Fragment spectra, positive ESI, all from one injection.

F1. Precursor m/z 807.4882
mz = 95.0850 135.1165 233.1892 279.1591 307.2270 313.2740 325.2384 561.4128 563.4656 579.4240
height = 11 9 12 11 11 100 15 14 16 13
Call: Low-mass fragments fit 135.1165 C10H15+, 95.0850 C7H11+. No formula scored well. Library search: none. Eluted at 12.2 min.

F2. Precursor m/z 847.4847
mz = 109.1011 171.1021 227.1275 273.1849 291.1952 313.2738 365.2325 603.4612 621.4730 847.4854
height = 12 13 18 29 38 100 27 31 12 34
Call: Low-mass fragments fit 171.1021 C9H15O3+, 109.1011 C8H13+. No formula scored well. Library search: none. Eluted at 11.3 min.

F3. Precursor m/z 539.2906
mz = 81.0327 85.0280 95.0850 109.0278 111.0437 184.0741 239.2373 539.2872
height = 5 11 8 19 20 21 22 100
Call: Low-mass fragments fit 95.0850 C7H11+, 85.0280 C4H5O2+. Formula candidates: C22H43N4O11+ 0.09. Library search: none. Eluted at 12.0 min.

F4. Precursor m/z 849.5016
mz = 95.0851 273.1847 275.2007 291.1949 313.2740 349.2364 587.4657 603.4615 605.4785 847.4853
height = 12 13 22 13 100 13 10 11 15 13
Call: Low-mass fragments fit 95.0851 C7H11+. No formula scored well. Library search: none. Eluted at 12.7 min.

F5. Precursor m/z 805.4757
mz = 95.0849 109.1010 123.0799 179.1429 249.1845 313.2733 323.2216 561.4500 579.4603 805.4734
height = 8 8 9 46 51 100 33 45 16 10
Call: Low-mass fragments fit 109.1010 C8H13+, 95.0849 C7H11+. No formula scored well. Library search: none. Eluted at 12.9 min.

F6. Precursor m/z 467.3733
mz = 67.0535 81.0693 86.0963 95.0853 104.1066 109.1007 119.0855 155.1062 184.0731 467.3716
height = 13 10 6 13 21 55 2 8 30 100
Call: Low-mass fragments fit 109.1007 C8H13+, 104.1066 C5H14NO+, 95.0853 C7H11+, 86.0963 C5H12N+, 81.0693 C6H9+, 67.0535 C5H7+. Possible markers: 104.1066 (choline). Formula candidates: C29H47N4O+ 0.42. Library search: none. Eluted at 11.9 min.

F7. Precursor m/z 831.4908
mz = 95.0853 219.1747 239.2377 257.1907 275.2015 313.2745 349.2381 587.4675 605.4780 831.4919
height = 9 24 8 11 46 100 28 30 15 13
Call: Low-mass fragments fit 95.0853 C7H11+. No formula scored well. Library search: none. Eluted at 13.3 min.

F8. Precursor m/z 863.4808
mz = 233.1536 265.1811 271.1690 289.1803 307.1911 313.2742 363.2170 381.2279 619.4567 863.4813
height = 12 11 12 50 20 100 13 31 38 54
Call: No formula scored well. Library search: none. Eluted at 12.0 min.

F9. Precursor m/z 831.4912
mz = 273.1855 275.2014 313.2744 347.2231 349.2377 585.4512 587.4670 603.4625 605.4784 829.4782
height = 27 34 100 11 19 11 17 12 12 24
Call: No formula scored well. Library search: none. Eluted at 12.5 min.

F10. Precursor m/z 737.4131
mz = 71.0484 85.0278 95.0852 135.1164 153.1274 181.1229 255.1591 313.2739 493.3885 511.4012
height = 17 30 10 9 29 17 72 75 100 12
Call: Low-mass fragments fit 153.1274 C10H17O+, 135.1164 C10H15+, 95.0852 C7H11+, 85.0278 C4H5O2+. Formula candidates: C45H57N2O7+ 0.25. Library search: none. Eluted at 12.0 min.

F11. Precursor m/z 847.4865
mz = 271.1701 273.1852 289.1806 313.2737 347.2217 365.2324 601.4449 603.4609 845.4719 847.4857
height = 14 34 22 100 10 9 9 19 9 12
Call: No formula scored well. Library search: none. Eluted at 12.3 min.

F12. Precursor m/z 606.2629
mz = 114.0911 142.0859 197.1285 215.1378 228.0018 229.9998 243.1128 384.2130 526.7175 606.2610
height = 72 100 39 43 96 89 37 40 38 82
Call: Low-mass fragments fit 114.0911 C6H12NO+. No formula scored well. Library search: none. Eluted at 13.1 min.

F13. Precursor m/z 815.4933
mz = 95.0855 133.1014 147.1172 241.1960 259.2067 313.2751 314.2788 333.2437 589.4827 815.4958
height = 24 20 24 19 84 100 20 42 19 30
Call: Low-mass fragments fit 147.1172 C11H15+, 133.1014 C10H13+, 95.0855 C7H11+. No formula scored well. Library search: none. Eluted at 12.9 min.

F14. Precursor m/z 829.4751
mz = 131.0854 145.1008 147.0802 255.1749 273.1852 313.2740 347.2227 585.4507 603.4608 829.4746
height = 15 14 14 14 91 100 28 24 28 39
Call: Low-mass fragments fit 145.1008 C11H13+, 131.0854 C10H11+. No formula scored well. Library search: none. Eluted at 12.3 min.

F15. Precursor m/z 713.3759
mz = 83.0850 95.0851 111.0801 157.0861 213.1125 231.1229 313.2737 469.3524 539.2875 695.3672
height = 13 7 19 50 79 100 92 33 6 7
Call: Low-mass fragments fit 157.0861 C8H13O3+, 95.0851 C7H11+, 83.0850 C6H11+. Formula candidates: C35H58N2O11P+ 0.12. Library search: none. Eluted at 11.3 min.

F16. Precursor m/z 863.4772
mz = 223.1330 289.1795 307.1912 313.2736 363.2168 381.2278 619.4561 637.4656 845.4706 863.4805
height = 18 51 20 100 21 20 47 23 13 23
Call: No formula scored well. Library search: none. Eluted at 12.4 min.

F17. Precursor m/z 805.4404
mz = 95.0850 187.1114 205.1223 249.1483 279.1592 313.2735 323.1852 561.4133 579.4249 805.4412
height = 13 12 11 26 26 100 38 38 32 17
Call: Low-mass fragments fit 95.0850 C7H11+. No formula scored well. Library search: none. Eluted at 12.3 min.

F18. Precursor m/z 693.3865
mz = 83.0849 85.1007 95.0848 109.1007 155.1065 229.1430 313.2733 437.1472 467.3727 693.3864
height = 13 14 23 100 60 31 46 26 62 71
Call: Formula candidates: C34H61O12S+ 0.70. Top candidate: [M+H]+ of C34H60O12S. Under C34H61O12S+: peaks explained: 467.3727 C28H51O5+, 437.1472 C18H29O10S+, 313.2733 C19H37O3+, 229.1430 C12H21O4+, 155.1065 C9H15O2+, 109.1007 C8H13+, 95.0848 C7H11+, 85.1007 C6H13+, 83.0849 C6H11+. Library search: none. Eluted at 11.9 min.

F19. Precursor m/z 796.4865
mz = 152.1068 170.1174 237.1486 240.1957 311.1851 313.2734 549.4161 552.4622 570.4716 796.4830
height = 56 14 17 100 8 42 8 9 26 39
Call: Low-mass fragments fit 170.1174 C9H16NO2+, 152.1068 C9H14NO+. No formula scored well. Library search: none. Eluted at 12.2 min.

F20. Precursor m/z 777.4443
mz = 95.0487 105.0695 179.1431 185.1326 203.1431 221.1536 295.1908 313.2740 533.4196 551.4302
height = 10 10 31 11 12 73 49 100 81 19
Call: Low-mass fragments fit 105.0695 C8H9+. No formula scored well. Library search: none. Eluted at 12.5 min.

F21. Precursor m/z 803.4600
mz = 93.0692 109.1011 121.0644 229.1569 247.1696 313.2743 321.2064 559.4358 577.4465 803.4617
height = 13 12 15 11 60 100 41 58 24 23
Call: Low-mass fragments fit 109.1011 C8H13+, 93.0692 C7H9+. No formula scored well. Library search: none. Eluted at 12.8 min.

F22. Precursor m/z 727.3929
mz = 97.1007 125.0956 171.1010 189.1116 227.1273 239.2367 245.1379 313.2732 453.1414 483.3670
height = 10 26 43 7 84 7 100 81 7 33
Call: Tentatively the lipid SQDG 25:1;O2 (C34H62O14S, [M+H]+). Eluted at 11.5 min.
Peaks:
- 453.1414: C18H29O11S+
- 313.2732: C19H37O3+
- 245.1379: C12H21O5+
- 239.2367: C16H31O+
- 227.1273: C12H19O4+
- 189.1116: C9H17O4+
- 171.1010: C9H15O3+
- 125.0956: C8H13O+
- 97.1007: C7H13+

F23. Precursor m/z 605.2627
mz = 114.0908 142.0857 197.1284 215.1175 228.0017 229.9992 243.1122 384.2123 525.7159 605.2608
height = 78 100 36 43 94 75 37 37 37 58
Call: No formula scored well. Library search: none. Eluted at 13.1 min.

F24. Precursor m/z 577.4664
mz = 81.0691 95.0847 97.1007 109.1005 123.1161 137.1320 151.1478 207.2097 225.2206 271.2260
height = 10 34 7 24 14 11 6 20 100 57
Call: Best ion formula, uncertain: C32H65O8+. Eluted at 11.7 min.
Peaks:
- 271.2260: C16H31O3+
- 225.2206: C15H29O+
- 207.2097: C15H27+
- 151.1478: C11H19+
- 137.1320: C10H17+
- 123.1161: C9H15+
- 109.1005: C8H13+
- 97.1007: C7H13+
- 95.0847: C7H11+
- 81.0691: C6H9+

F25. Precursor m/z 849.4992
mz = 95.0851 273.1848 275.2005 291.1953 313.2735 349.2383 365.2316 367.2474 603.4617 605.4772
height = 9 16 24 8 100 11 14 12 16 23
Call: Low-mass fragments fit 95.0851 C7H11+. No formula scored well. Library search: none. Eluted at 11.9 min.

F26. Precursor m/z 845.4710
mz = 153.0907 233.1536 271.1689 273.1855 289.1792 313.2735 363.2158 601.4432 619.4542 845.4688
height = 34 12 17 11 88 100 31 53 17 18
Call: No formula scored well. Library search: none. Eluted at 12.5 min.

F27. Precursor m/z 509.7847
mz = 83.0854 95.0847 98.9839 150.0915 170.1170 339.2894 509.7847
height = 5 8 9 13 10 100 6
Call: Low-mass fragments fit 150.0915 C9H12NO+, 95.0847 C7H11+. No formula scored well. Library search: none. Eluted at 11.4 min.

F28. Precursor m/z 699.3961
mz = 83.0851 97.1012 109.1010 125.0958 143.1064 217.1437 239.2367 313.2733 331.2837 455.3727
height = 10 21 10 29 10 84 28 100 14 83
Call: Low-mass fragments fit 143.1064 C8H15O2+, 109.1010 C8H13+, 97.1012 C7H13+, 83.0851 C6H11+. Formula candidates: C36H59O13+ 0.46. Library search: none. Eluted at 11.4 min.

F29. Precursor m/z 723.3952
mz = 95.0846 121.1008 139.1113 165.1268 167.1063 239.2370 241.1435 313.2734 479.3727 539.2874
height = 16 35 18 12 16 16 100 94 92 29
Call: Low-mass fragments fit 121.1008 C9H13+, 95.0846 C7H11+. Formula candidates: C35H63O13S+ 0.16. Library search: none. Eluted at 12.0 min.

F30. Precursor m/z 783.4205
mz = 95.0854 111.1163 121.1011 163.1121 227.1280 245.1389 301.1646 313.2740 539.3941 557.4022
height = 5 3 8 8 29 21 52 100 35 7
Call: Low-mass fragments fit 163.1121 C11H15O+, 121.1011 C9H13+. No formula scored well. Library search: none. Eluted at 11.5 min.

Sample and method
Organism: Dichothrix
Acquired on: impact II
Preparation in this study: Organic extracts (MeOH; BuOH and EtOAc fractions of Dichothrix) analyzed by LC-MS/MS on a Bruker impact II.
This injection: extract: butanol
Dataset: Sea Urchin Feeding studies
